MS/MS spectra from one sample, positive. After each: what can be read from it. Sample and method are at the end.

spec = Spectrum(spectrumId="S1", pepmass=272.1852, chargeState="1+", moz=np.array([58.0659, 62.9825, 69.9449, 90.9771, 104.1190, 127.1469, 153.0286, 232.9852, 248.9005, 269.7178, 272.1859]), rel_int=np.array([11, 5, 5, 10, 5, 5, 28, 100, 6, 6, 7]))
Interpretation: Ion formula C14H26NO4+; adduct and structure open. A better scan would help confirm this. Some main peaks are unassigned, so the spectrum may be mixed. RT = 135 s

spec = Spectrum(spectrumId="S2", pepmass=254.2112, chargeState="1+", moz=np.array([55.0550, 57.0707, 60.0451, 65.9047, 69.0705, 71.0861, 80.9484, 81.0705, 82.9454, 83.0860, 85.1017, 90.9771, 91.8852, 95.0859, 97.1016, 98.1050, 99.0808, 109.1015, 111.1171, 115.0887, 121.1015, 123.0805, 125.1326, 128.9536, 212.2372, 220.0291, 237.1843]), rel_int=np.array([56, 42, 33, 14, 93, 64, 29, 37, 41, 57, 27, 40, 24, 31, 52, 18, 54, 22, 27, 17, 25, 87, 28, 64, 100, 17, 25]), label=["C4H7+", "C4H9+", "", "", "C5H9+", "C5H11+", "", "C6H9+", "", "C6H11+", "C6H13+", "", "", "C7H11+", "C7H13+", "", "C6H11O+", "C8H13+", "C8H15+", "", "C9H13+", "C8H11O+", "C9H17+", "", "", "", "C15H25O2+ loss of NH3"])
Interpretation: Ion formula C15H28NO2+; adduct and structure open. Confidence 0.99. RT = 318 s

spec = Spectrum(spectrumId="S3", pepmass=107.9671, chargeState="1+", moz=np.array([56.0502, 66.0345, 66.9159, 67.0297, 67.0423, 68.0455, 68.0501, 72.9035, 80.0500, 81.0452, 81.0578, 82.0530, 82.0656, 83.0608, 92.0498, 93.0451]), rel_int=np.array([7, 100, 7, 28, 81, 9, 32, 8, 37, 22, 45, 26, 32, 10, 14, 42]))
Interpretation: No annotation. RT = 431 s

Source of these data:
Sample origin: Homo sapiens
Mass spectrometer: Q Exactive
Material: blood plasma
Data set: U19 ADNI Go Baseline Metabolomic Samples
Tags: plasma
